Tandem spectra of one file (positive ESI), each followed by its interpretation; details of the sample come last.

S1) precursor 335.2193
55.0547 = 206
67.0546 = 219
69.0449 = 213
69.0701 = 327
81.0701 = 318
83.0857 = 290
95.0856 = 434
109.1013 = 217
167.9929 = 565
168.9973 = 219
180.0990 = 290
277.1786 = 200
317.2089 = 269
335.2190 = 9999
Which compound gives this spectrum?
Ion formula probably C18H32NaO4+. Another ion of the same compound would help confirm this. (p = 0.64). Eluted at 144 s.
Fragment ions: 55.0547: C4H7+; 67.0546: C5H7+; 69.0701: C5H9+; 81.0701: C6H9+; 83.0857: C6H11+; 95.0856: C7H11+; 109.1013: C8H13+; 317.2089: C18H30NaO3+ (loss of H2O); 335.2190: C18H32NaO4+ (precursor)

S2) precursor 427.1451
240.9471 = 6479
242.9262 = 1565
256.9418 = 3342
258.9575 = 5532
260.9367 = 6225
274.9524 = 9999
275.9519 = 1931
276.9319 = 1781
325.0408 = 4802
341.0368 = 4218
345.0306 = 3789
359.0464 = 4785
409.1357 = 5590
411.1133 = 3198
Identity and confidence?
Losses from the precursor: H2O to 409.1357. Eluted at 145 s.

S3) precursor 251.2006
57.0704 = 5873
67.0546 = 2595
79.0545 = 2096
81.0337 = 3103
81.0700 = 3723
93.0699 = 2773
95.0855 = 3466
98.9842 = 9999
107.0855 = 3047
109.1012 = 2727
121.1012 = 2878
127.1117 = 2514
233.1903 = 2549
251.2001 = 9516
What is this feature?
Ion formula C16H27O2+; adduct and structure open. Class: Fatty Acyls. (p = 1.00). Eluted at 142 s.
Fragment ions: 57.0704: C4H9+; 67.0546: C5H7+; 79.0545: C6H7+; 81.0337: C5H5O+; 81.0700: C6H9+; 93.0699: C7H9+; 95.0855: C7H11+; 107.0855: C8H11+; 109.1012: C8H13+; 121.1012: C9H13+; 127.1117: C8H15O+; 233.1903: C16H25O+ (loss of H2O); 251.2001: C16H27O2+ (precursor)

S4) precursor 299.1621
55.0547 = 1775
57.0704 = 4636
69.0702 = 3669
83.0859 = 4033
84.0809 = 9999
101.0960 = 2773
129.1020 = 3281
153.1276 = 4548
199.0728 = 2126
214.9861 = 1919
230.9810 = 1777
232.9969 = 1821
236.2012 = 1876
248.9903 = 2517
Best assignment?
Unassigned. Eluted at 129 s.

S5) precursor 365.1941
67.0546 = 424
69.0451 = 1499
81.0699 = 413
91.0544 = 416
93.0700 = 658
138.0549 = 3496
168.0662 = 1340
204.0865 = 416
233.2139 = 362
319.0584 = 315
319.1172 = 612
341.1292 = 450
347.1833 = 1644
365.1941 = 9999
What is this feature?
Ion formula probably C18H30NaO6+. The call may need more than this one scan. Eluted at 130 s.

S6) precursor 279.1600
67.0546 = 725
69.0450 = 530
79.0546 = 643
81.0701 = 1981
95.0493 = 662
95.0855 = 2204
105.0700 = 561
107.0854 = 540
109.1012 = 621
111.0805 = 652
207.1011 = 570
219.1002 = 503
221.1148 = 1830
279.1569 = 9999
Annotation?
Unknown. Eluted at 128 s.

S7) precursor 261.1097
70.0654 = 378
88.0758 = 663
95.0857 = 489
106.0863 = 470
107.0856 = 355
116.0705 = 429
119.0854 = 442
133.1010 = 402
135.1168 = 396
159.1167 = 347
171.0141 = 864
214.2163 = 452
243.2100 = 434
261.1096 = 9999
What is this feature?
Unknown. Eluted at 135 s.

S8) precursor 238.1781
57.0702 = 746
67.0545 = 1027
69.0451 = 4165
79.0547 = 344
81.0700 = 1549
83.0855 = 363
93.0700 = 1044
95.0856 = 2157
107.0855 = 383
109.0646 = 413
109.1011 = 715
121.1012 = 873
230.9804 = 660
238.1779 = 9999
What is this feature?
Ion formula probably C12H25NNaO2+. Another ion of the same compound would help confirm this. (p = 0.83). Eluted at 131 s.
Fragment ions: 57.0702: C4H9+; 67.0545: C5H7+; 79.0547: C6H7+; 81.0700: C6H9+; 83.0855: C6H11+; 93.0700: C7H9+; 95.0856: C7H11+; 107.0855: C8H11+; 109.0646: C7H9O+; 109.1011: C8H13+; 121.1012: C9H13+; 238.1779: C12H25NNaO2+ (precursor)

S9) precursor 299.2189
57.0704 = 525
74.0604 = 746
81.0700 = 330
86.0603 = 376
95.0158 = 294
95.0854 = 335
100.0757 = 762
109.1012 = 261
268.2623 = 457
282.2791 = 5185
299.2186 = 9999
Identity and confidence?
Unassigned. Eluted at 150 s.

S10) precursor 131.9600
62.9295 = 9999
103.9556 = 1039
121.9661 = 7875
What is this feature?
Reads as inorganic or metal-containing ion. (p = 0.80). Eluted at 152 s.

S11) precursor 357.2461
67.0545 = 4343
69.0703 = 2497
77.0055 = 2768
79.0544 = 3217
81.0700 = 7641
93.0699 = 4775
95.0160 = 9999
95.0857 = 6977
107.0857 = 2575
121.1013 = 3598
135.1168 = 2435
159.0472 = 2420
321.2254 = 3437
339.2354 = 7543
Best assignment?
Losses from the precursor: H2O to 339.2354, 2 H2O to 321.2254. Tentative formulas, best first: C20H37O3S+ 0.76. If C20H37O3S+: assigned ions: 339.2354 C20H35O2S+, 321.2254 C20H33OS+, 159.0472 C7H11O2S+, 135.1168 C10H15+, 121.1013 C9H13+, 107.0857 C8H11+, 95.0857 C7H11+, 95.0160 C2H7O2S+, 93.0699 C7H9+, 81.0700 C6H9+, 79.0544 C6H7+, 77.0055 C2H5OS+, 69.0703 C5H9+, 67.0545 C5H7+. Eluted at 135 s.

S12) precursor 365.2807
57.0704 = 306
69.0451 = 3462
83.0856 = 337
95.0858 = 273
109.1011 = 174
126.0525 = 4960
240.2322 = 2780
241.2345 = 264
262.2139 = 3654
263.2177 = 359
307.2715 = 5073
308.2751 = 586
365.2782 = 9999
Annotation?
Unassigned. Eluted at 137 s.

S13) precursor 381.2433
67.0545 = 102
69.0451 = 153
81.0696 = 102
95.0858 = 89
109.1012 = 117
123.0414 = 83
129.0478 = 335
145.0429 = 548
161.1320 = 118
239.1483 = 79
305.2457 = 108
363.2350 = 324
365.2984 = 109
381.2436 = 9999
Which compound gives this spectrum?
No annotation. Eluted at 148 s.

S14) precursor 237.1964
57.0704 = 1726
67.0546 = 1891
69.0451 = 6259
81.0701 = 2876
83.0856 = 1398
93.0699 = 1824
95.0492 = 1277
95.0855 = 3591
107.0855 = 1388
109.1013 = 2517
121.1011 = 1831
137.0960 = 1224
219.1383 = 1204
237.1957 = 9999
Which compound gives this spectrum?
Ion formula probably C14H25N2O+. The call may need more than this one scan. (p = 0.66). Eluted at 133 s.
Structure candidates for C14H24N2O [M+H]+, most likely first: CCCCCCCCC(=O)CCn1ccnc1 (in silico): 12%; something else: 88%
Fragment ions: 57.0704: C4H9+; 67.0546: C5H7+; 69.0451: C3H5N2+; 81.0701: C6H9+; 83.0856: C6H11+; 93.0699: C7H9+; 95.0492: C6H7O+; 95.0855: C7H11+; 107.0855: C8H11+; 109.1013: C8H13+; 121.1011: C9H13+; 137.0960: C9H13O+; 237.1957: C14H25N2O+ (precursor)

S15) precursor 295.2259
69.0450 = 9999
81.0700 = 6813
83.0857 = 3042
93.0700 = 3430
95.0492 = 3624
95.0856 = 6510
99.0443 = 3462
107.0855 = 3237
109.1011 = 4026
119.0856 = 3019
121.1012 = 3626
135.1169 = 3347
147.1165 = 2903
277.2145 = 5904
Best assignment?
Ion formula C18H31O3+; adduct and structure open. (p = 1.00). Eluted at 132 s.
Fragment ions: 81.0700: C6H9+; 83.0857: C6H11+; 93.0700: C7H9+; 95.0492: C6H7O+; 95.0856: C7H11+; 99.0443: C5H7O2+; 107.0855: C8H11+; 109.1011: C8H13+; 119.0856: C9H11+; 121.1012: C9H13+; 135.1169: C10H15+; 147.1165: C11H15+

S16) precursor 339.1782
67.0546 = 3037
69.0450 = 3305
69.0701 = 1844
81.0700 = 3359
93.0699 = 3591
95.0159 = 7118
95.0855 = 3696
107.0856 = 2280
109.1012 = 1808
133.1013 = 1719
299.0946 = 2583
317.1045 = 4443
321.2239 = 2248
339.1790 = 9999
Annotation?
Unknown. Eluted at 138 s.

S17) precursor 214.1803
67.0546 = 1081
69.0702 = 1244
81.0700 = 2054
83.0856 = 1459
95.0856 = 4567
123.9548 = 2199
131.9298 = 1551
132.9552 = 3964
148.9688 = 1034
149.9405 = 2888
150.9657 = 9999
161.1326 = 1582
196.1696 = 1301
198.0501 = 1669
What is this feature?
Ion formula C12H24NO2+; adduct and structure open. Much of the strong signal is not assigned to this ion. Eluted at 134 s.

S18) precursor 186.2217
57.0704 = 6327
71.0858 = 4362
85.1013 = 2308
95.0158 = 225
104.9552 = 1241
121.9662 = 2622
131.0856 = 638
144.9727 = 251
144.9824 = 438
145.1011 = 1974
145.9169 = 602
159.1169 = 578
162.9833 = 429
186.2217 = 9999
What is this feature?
Ion formula probably C12H28N+. The call may need more than this one scan. (p = 0.75). Eluted at 141 s.
Fragment ions: 57.0704: C4H9+; 71.0858: C5H11+; 85.1013: C6H13+; 186.2217: C12H28N+ (precursor)

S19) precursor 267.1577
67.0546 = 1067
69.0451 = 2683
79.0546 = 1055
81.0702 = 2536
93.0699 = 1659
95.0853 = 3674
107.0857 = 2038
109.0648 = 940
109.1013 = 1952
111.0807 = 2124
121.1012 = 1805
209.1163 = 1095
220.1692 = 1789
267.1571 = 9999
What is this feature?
Unassigned. Eluted at 128 s.

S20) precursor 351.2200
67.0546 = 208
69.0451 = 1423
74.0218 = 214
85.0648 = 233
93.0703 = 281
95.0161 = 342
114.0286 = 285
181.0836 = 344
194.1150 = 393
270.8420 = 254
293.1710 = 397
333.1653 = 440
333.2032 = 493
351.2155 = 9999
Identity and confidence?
Unknown. Eluted at 129 s.

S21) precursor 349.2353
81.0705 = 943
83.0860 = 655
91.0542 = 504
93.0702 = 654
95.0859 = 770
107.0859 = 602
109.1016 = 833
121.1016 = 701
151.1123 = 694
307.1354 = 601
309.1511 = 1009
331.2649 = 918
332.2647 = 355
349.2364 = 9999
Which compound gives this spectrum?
Not annotated. Eluted at 151 s.

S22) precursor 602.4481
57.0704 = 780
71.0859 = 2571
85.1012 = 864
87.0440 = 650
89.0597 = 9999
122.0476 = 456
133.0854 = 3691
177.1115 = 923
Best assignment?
[M+NH4]+ of C29H60O11; best candidate, uncertain: CCCCCCCCCOCCOCCOCCOCCOCCOCCOCCOCCOCCOCCO. (p = 0.59). Eluted at 149 s.
Structure candidates for C29H60O11 [M+NH4]+, most likely first: CCCCCCCCCOCCOCCOCCOCCOCCOCCOCCOCCOCCOCCO: 59%; something else: 41%
Fragment ions: 57.0704: C4H9+; 71.0859: C5H11+; 85.1012: C6H13+; 87.0440: C4H7O2+; 89.0597: C4H9O2+; 133.0854: C6H13O3+; 177.1115: C8H17O4+

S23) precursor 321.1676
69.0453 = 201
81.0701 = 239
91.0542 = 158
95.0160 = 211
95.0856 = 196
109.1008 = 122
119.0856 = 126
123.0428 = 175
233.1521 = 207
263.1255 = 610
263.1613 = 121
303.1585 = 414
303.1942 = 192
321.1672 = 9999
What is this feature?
Ion formula probably C16H26NaO5+. (p = 0.65). Eluted at 134 s.
Fragment ions: 81.0701: C6H9+; 91.0542: C7H7+; 95.0856: C7H11+; 109.1008: C8H13+; 119.0856: C9H11+; 233.1521: C13H22NaO2+ (loss of C3H4O3); 263.1255: C13H20NaO4+ (loss of C3H6O); 263.1613: C14H24NaO3+ (loss of C2H2O2); 321.1672: C16H26NaO5+ (precursor)

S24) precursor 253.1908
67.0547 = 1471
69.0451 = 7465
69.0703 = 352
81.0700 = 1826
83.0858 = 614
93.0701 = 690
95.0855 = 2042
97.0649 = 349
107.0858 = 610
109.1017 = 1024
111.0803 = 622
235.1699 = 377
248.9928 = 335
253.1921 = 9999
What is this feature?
Ion formula probably C14H25N2O2+. (p = 0.70). Eluted at 132 s.
Structure candidates for C14H24N2O2 [M+H]+, most likely first: 11-imidazol-1-ylundecanoic acid, O=C(O)CCCCCCCCCCn1ccnc1: 11%; something else: 89%
Fragment ions: 67.0547: C5H7+; 69.0451: C3H5N2+; 69.0703: C5H9+; 81.0700: C6H9+; 83.0858: C6H11+; 93.0701: C7H9+; 95.0855: C7H11+; 97.0649: C6H9O+; 107.0858: C8H11+; 109.1017: C8H13+; 111.0803: C7H11O+; 253.1921: C14H25N2O2+ (precursor)

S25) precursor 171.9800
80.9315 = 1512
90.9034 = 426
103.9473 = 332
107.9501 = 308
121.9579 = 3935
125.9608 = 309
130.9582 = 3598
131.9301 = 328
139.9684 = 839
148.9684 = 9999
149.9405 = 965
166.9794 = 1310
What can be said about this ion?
Reads as inorganic or metal-containing ion. (p = 0.80). Eluted at 137 s.

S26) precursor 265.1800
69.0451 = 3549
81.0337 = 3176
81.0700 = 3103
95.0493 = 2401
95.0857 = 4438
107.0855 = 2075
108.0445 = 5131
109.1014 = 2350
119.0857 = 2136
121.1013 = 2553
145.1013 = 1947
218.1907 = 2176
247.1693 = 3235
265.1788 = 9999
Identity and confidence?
Ion formula probably C16H25O3+. (p = 0.87). Eluted at 131 s.
Fragment ions: 81.0337: C5H5O+; 81.0700: C6H9+; 95.0493: C6H7O+; 95.0857: C7H11+; 107.0855: C8H11+; 109.1014: C8H13+; 119.0857: C9H11+; 121.1013: C9H13+; 145.1013: C11H13+; 247.1693: C16H23O2+ (loss of H2O); 265.1788: C16H25O3+ (precursor)

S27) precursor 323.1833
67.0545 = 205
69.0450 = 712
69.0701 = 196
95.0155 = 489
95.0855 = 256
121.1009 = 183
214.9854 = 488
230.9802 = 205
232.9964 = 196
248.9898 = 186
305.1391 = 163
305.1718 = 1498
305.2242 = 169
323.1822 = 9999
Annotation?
Ion formula probably C16H28NaO5+. (p = 0.53). Eluted at 129 s.
Fragment ions: 67.0545: C5H7+; 69.0701: C5H9+; 95.0855: C7H11+; 121.1009: C9H13+; 305.1718: C16H26NaO4+ (loss of H2O); 323.1822: C16H28NaO5+ (precursor)

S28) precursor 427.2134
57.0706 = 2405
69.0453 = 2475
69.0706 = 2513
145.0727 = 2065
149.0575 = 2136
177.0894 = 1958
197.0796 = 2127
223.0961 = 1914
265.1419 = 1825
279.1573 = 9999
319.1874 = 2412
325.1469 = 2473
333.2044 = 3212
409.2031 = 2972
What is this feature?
Losses from the precursor: H2O to 409.2031. Eluted at 130 s.

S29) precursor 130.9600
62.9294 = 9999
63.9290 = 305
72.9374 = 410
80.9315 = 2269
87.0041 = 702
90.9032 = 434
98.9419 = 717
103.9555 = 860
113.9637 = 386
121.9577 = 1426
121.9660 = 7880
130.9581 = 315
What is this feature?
Reads as inorganic or metal-containing ion. (p = 0.80). Eluted at 139 s.

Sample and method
Acquired on: Q Exactive
This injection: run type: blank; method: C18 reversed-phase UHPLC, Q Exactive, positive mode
Study: SEED - Rat Cecum
